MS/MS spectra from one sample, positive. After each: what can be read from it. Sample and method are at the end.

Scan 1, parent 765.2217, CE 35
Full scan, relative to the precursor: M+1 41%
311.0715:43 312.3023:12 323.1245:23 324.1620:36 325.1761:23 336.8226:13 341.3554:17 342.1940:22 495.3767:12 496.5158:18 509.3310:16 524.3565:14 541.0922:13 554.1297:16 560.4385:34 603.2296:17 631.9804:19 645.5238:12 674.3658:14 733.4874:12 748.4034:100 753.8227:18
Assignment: Best ion formula, uncertain: C33H42NaO19+. Much of the strong signal is not assigned to this ion. RT = 41.6 min

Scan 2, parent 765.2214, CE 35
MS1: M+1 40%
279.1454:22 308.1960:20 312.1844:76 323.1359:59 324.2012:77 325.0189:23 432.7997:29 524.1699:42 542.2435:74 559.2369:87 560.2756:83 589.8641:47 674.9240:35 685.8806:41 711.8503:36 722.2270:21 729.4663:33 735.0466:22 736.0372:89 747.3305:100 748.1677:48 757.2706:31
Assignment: Best ion formula, uncertain: C33H42NaO19+. A better scan would help confirm this. Much of the strong signal is not assigned to this ion. RT = 41.7 min

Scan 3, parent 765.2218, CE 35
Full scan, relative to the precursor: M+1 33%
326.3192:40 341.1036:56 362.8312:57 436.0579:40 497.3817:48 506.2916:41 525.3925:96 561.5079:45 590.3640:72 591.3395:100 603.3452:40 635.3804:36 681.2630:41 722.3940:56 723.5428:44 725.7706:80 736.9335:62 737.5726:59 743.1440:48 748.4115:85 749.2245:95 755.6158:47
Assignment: Best ion formula, uncertain: C33H42NaO19+. A better scan would help confirm this. Much of the strong signal is not assigned to this ion. RT = 41.8 min

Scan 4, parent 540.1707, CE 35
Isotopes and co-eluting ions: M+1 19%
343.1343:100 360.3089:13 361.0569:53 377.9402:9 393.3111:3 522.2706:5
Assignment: Ranked ion formulas (unconfirmed): C24H30NO13+ (45% of fragment height). Top candidate: [M+NH4]+ of C24H26O13. Under C24H30NO13+: main product ions: 361.0569 C17H13O9+, 343.1343 C23H19O3+. RT = 41.8 min

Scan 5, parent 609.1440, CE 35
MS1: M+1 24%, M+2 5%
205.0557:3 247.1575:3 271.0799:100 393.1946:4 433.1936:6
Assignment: Best ion formula, uncertain: C27H29O16+. A better scan would help confirm this. RT = 41.9 min

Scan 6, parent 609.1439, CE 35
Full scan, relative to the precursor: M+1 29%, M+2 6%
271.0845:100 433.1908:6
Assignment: Best ion formula, uncertain: C27H29O16+. A better scan would help confirm this. Much of the strong signal is not assigned to this ion. RT = 41.9 min

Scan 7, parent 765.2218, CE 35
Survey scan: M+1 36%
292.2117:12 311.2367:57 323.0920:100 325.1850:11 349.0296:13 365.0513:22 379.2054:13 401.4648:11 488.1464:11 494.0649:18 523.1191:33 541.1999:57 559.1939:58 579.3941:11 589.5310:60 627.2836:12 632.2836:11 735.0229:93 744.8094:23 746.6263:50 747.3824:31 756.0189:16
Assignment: Best ion formula, uncertain: C33H42NaO19+. A better scan would help confirm this. RT = 42.0 min

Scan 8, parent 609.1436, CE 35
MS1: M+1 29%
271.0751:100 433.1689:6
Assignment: Best ion formula, uncertain: C27H29O16+. A better scan would help confirm this. RT = 42.0 min.
Peak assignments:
m/z 271.0751 C19H11O2+
Possible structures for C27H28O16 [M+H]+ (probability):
0.13 O=C(O)C1OC(Oc2cc3oc(-c4ccccc4)cc(=O)c3c(O)c2OC2OC(CO)C(O)C(O)C2O)C(O)C(O)C1O
0.07 Apigenin 7-glucuronosyl-glucoside, O=C(O)C1OC(OCC2OC(Oc3cc(O)c4c(=O)cc(-c5ccc(O)cc5)oc4c3)C(O)C(O)C2O)C(O)C(O)C1O
0.03 O=C(OC1OC(CO)C(O)C(O)C1O)C1OC(Oc2cc(O)c3c(=O)cc(-c4ccc(O)cc4)oc3c2)C(O)C(O)C1O
0.77 none of these

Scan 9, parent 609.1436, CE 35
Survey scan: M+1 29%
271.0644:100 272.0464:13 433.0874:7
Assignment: Best ion formula, uncertain: C27H29O16+. A better scan would help confirm this. RT = 42.0 min

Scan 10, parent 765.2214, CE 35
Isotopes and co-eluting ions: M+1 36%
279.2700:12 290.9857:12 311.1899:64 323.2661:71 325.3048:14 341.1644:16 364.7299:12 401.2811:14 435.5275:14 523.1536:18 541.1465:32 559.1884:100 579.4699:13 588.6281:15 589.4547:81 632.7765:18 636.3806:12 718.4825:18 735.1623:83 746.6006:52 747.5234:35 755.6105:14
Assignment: Best ion formula, uncertain: C33H42NaO19+. A better scan would help confirm this. Much of the strong signal is not assigned to this ion. RT = 42.0 min

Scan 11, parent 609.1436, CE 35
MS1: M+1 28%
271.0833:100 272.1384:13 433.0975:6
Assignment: Best ion formula, uncertain: C27H29O16+. A better scan would help confirm this. RT = 42.0 min

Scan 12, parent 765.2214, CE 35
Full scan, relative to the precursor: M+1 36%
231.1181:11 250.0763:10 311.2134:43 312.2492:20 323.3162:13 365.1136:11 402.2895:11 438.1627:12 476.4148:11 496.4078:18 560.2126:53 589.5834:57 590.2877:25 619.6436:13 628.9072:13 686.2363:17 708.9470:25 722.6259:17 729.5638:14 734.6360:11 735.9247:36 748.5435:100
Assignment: Best ion formula, uncertain: C33H42NaO19+. A better scan would help confirm this. Much of the strong signal is not assigned to this ion. RT = 42.0 min

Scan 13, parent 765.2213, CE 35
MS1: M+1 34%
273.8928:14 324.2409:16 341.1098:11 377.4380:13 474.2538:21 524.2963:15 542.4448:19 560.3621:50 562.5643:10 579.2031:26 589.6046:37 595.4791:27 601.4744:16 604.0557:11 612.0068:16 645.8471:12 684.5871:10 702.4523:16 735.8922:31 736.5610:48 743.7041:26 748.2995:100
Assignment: Best ion formula, uncertain: C33H42NaO19+. A better scan would help confirm this. Much of the strong signal is not assigned to this ion. RT = 42.0 min

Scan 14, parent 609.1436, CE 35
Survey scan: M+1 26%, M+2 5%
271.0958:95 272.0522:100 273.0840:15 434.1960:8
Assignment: Ion C27H29O16+, likely [M+H]+ of C27H28O16; structure open. A better scan would help confirm this. RT = 42.1 min.
Peak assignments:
m/z 272.0522 C11H12O8+•
m/z 271.0958 C16H15O4+
Possible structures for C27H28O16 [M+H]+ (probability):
0.09 O=C(O)C1OC(Oc2cc(O)c3c(=O)cc(-c4ccc(OC5OC(CO)C(O)C(O)C5O)cc4)oc3c2)C(O)C(O)C1O (in silico)
0.05 O=C(O)C1OC(Oc2ccc(-c3cc(=O)c4c(O)cc(OC5OC(CO)C(O)C(O)C5O)cc4o3)cc2)C(O)C(O)C1O (in silico)
0.86 none of these

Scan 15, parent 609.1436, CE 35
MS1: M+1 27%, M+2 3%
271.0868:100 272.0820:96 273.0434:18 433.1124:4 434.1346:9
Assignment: The ion is C27H29O16+. A better scan would help confirm this. RT = 42.1 min

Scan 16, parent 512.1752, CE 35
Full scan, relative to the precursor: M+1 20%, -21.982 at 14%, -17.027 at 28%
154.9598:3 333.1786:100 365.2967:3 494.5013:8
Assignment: Ranked ion formulas (unconfirmed): C19H36N3O7P2S+ (61% of fragment height). RT = 42.1 min

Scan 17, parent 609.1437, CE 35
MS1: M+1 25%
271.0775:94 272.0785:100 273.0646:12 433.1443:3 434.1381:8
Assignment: The ion is C27H29O16+. A better scan would help confirm this. Much of the strong signal is not assigned to this ion. RT = 42.1 min

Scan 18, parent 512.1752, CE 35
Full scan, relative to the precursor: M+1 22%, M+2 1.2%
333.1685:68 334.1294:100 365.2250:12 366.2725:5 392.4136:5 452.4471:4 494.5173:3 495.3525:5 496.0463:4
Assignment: Ranked ion formulas (unconfirmed): C23H30NO12+ (44% of fragment height). Top candidate: [M+NH4]+ of C23H26O12. Under C23H30NO12+: peaks explained: 334.1294 C17H20NO6+, 333.1685 C19H25O5+. RT = 42.2 min

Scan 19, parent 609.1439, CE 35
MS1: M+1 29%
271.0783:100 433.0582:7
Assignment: The ion is C27H29O16+. A better scan would help confirm this. Much of the strong signal is not assigned to this ion. RT = 42.3 min

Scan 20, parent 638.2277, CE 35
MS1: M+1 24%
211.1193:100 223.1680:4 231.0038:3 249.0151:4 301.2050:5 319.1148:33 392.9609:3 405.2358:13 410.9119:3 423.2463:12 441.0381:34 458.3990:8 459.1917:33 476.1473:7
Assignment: Ranked ion formulas (unconfirmed): C37H34F2N3O3S+ (87% of fragment height). RT = 42.9 min

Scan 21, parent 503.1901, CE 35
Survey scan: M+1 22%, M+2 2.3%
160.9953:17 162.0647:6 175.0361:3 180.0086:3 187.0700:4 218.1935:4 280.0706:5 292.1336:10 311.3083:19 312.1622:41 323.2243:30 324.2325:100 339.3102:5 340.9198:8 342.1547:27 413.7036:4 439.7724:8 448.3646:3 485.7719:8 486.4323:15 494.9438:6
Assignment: No confident match or formula. RT = 43.1 min

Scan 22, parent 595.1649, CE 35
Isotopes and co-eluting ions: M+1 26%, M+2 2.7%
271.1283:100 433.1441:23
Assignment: The ion is C27H31O15+. A better scan would help confirm this. Much of the strong signal is not assigned to this ion. RT = 43.1 min

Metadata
Listed for the study as a whole: Petroselinum crispum, blank sample
Instrument: LTQ-FT (Thermo Fisher Scientific)
Run details: tissue: root; organism: Petroselinum crispum; treatment: cultivation shelf grown; cultivar: Paramount
Dataset: LC-MS analysis of parsley
Accession: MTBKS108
